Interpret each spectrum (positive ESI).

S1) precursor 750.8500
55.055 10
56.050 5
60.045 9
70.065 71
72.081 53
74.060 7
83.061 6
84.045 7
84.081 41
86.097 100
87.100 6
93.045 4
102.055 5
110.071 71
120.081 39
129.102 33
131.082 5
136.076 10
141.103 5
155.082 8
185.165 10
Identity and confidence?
Small ions: 155.082 C7H11N2O2+, 136.076 C8H10NO+, 131.082 C5H11N2O2+, 129.102 C6H13N2O+, 120.081 C8H10N+, 110.071 C5H8N3+, 86.097 C5H12N+, 84.081 C5H10N+, 84.045 C4H6NO+, 83.061 C4H7N2+, 74.060 C3H8NO+, 72.081 C4H10N+, 70.065 C4H8N+, 60.045 C2H6NO+, 55.055 C4H7+. It comes off at 263 s.

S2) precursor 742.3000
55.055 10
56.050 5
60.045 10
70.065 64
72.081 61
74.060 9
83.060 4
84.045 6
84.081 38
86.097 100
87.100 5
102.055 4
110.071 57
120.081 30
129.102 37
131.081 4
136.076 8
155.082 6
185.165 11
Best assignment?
Small ions: 155.082 C7H11N2O2+, 136.076 C8H10NO+, 129.102 C6H13N2O+, 120.081 C8H10N+, 110.071 C5H8N3+, 86.097 C5H12N+, 84.081 C5H10N+, 84.045 C4H6NO+, 74.060 C3H8NO+, 72.081 C4H10N+, 70.065 C4H8N+, 60.045 C2H6NO+, 55.055 C4H7+. Candidate ion formulas, none certain: C28H48N5O18+ (score 0.43, explains 97%). It comes off at 267 s.

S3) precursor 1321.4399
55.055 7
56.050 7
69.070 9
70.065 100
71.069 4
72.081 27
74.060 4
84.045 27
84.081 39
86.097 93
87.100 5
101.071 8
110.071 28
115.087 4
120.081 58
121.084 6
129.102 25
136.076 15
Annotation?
Small ions: 136.076 C8H10NO+, 129.102 C6H13N2O+, 120.081 C8H10N+, 110.071 C5H8N3+, 101.071 C4H9N2O+, 86.097 C5H12N+, 84.081 C5H10N+, 84.045 C4H6NO+, 72.081 C4H10N+, 70.065 C4H8N+, 69.070 C5H9+, 56.050 C3H6N+, 55.055 C4H7+. It comes off at 274 s.

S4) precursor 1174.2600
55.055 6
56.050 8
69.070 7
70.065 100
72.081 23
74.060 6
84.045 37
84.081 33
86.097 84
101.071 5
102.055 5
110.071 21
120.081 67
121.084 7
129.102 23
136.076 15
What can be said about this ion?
Small ions: 136.076 C8H10NO+, 129.102 C6H13N2O+, 120.081 C8H10N+, 110.071 C5H8N3+, 102.055 C4H8NO2+, 101.071 C4H9N2O+, 86.097 C5H12N+, 84.081 C5H10N+, 84.045 C4H6NO+, 74.060 C3H8NO+, 72.081 C4H10N+, 70.065 C4H8N+, 69.070 C5H9+, 56.050 C3H6N+, 55.055 C4H7+. It comes off at 275 s.

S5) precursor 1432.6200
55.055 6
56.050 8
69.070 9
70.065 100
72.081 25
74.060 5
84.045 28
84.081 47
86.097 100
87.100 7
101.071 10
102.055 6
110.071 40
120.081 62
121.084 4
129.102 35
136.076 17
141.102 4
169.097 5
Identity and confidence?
Small ions: 169.097 C8H13N2O2+, 136.076 C8H10NO+, 129.102 C6H13N2O+, 120.081 C8H10N+, 110.071 C5H8N3+, 102.055 C4H8NO2+, 101.071 C4H9N2O+, 86.097 C5H12N+, 84.081 C5H10N+, 84.045 C4H6NO+, 74.060 C3H8NO+, 72.081 C4H10N+, 70.065 C4H8N+, 69.070 C5H9+, 56.050 C3H6N+, 55.055 C4H7+. It comes off at 276 s.

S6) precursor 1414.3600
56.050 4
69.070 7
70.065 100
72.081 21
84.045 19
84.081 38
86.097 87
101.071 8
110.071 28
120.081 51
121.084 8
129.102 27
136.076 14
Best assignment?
Small ions: 136.076 C8H10NO+, 129.102 C6H13N2O+, 120.081 C8H10N+, 110.071 C5H8N3+, 101.071 C4H9N2O+, 86.097 C5H12N+, 84.081 C5H10N+, 84.045 C4H6NO+, 72.081 C4H10N+, 70.065 C4H8N+, 69.070 C5H9+. It comes off at 277 s.

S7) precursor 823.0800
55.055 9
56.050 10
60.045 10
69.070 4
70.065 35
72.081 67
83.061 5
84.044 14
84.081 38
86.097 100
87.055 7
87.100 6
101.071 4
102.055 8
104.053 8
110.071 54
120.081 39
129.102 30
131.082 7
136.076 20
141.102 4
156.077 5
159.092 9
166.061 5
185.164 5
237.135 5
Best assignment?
Small ions: 159.092 C10H11N2+, 156.077 C6H10N3O2+, 136.076 C8H10NO+, 131.082 C5H11N2O2+, 129.102 C6H13N2O+, 120.081 C8H10N+, 110.071 C5H8N3+, 102.055 C4H8NO2+, 87.055 C3H7N2O+, 86.097 C5H12N+, 84.081 C5H10N+, 84.044 C4H6NO+, 72.081 C4H10N+, 70.065 C4H8N+, 60.045 C2H6NO+, 56.050 C3H6N+, 55.055 C4H7+. It comes off at 280 s.

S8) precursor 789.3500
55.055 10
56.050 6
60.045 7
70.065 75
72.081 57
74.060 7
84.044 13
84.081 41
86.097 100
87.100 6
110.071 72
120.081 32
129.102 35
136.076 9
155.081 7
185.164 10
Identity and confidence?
Small ions: 155.081 C7H11N2O2+, 136.076 C8H10NO+, 129.102 C6H13N2O+, 120.081 C8H10N+, 110.071 C5H8N3+, 86.097 C5H12N+, 84.081 C5H10N+, 84.044 C4H6NO+, 74.060 C3H8NO+, 72.081 C4H10N+, 70.065 C4H8N+, 60.045 C2H6NO+, 56.050 C3H6N+, 55.055 C4H7+. It comes off at 302 s.

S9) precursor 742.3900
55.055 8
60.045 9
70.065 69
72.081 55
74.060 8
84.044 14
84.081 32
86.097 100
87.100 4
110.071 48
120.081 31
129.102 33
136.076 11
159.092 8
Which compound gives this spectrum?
Small ions: 159.092 C10H11N2+, 136.076 C8H10NO+, 129.102 C6H13N2O+, 120.081 C8H10N+, 110.071 C5H8N3+, 86.097 C5H12N+, 84.081 C5H10N+, 84.044 C4H6NO+, 74.060 C3H8NO+, 72.081 C4H10N+, 70.065 C4H8N+, 60.045 C2H6NO+, 55.055 C4H7+. Candidate ion formulas, none certain: C39H56N3O11+ (score 0.09, explains 95%). It comes off at 302 s.

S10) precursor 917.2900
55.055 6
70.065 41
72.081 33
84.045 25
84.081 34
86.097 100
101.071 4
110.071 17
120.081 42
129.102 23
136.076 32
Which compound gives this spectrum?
Small ions: 136.076 C8H10NO+, 129.102 C6H13N2O+, 120.081 C8H10N+, 110.071 C5H8N3+, 86.097 C5H12N+, 84.081 C5H10N+, 84.045 C4H6NO+, 72.081 C4H10N+, 70.065 C4H8N+, 55.055 C4H7+. It comes off at 306 s.

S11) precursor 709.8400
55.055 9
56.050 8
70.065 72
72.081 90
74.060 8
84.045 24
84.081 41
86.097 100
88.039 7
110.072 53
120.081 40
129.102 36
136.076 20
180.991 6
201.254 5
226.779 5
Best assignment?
Small ions: 136.076 C8H10NO+, 129.102 C6H13N2O+, 120.081 C8H10N+, 110.072 C5H8N3+, 88.039 C3H6NO2+, 86.097 C5H12N+, 84.081 C5H10N+, 84.045 C4H6NO+, 74.060 C3H8NO+, 72.081 C4H10N+, 70.065 C4H8N+, 56.050 C3H6N+, 55.055 C4H7+. It comes off at 307 s.

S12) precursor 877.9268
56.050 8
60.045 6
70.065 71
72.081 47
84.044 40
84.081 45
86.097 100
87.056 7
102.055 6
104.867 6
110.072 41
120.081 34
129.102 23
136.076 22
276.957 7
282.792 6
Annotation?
Small ions: 136.076 C8H10NO+, 129.102 C6H13N2O+, 120.081 C8H10N+, 110.072 C5H8N3+, 102.055 C4H8NO2+, 87.056 C3H7N2O+, 86.097 C5H12N+, 84.081 C5H10N+, 84.044 C4H6NO+, 72.081 C4H10N+, 70.065 C4H8N+, 60.045 C2H6NO+, 56.050 C3H6N+. It comes off at 319 s.

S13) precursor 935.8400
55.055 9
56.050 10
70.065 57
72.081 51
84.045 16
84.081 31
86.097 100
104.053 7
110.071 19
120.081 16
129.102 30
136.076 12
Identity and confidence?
Small ions: 136.076 C8H10NO+, 129.102 C6H13N2O+, 120.081 C8H10N+, 110.071 C5H8N3+, 86.097 C5H12N+, 84.081 C5H10N+, 84.045 C4H6NO+, 72.081 C4H10N+, 70.065 C4H8N+, 56.050 C3H6N+, 55.055 C4H7+. It comes off at 322 s.

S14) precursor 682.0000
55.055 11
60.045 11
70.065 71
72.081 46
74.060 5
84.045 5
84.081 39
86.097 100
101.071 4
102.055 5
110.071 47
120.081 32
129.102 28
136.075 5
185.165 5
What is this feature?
Small ions: 129.102 C6H13N2O+, 120.081 C8H10N+, 110.071 C5H8N3+, 86.097 C5H12N+, 84.081 C5H10N+, 84.045 C4H6NO+, 74.060 C3H8NO+, 72.081 C4H10N+, 70.065 C4H8N+, 60.045 C2H6NO+, 55.055 C4H7+. It comes off at 334 s.

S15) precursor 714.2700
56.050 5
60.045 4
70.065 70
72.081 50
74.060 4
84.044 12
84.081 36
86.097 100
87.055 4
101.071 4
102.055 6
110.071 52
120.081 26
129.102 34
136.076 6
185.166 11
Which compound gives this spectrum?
Small ions: 136.076 C8H10NO+, 129.102 C6H13N2O+, 120.081 C8H10N+, 110.071 C5H8N3+, 102.055 C4H8NO2+, 86.097 C5H12N+, 84.081 C5H10N+, 84.044 C4H6NO+, 72.081 C4H10N+, 70.065 C4H8N+, 56.050 C3H6N+. It comes off at 345 s.

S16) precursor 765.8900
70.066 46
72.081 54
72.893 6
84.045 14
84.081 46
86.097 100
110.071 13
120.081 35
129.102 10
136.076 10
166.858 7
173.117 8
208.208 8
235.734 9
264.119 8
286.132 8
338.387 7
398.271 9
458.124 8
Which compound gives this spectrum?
Small ions: 136.076 C8H10NO+, 129.102 C6H13N2O+, 120.081 C8H10N+, 110.071 C5H8N3+, 86.097 C5H12N+, 84.081 C5H10N+, 84.045 C4H6NO+, 72.081 C4H10N+, 70.066 C4H8N+. It comes off at 350 s.

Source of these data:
Organism: Mus musculus
Mass spectrometer: Q Exactive
Preparation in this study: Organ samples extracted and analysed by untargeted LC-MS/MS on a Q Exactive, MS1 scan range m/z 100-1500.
Sample: material: lung; sex: female
Study: ABX 3D Mouse Plates 22-28
Keywords: 3DMouse
